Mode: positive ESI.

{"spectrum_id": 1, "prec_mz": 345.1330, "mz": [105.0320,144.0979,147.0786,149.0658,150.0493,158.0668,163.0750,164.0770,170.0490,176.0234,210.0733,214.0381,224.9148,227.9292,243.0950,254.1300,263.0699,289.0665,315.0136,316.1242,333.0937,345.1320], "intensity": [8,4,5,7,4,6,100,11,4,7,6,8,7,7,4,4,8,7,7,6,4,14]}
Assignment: Ion formula probably C19H21O6+. Confidence 0.74. Retention time: 0.9 min.
Peaks:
- 345.1320 C19H21O6+ (precursor)
- 263.0699 C17H11O3+
- 163.0750 C10H11O2+
- 105.0320 C7H5O+
Candidates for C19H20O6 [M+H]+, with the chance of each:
- COc1cc(C)cc(C)c1C(=O)Oc1cc(O)c(C(=O)O)c(C)c1C (0.07)
- COc1c(C)ccc(C)c1C(=O)Oc1cc(C)c(C(=O)O)c(O)c1C (in silico) (0.05)
- Cc1cc(C)c(C(=O)Oc2cc(C)c(C(=O)O)c(O)c2C)c(O)c1C (0.04)
- not listed (0.84)

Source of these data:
Sample origin: Homo sapiens
Mass spectrometer: impact
Study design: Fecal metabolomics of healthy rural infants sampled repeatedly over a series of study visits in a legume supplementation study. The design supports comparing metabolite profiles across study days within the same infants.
Sample metadata: time: day 18; material: feces; clinical group: healthy; method: C18 reverse phase, ESI positive, Maxis Impact HD; extract: ethanol-water (9:1)
Data set: Malawi Legume Study
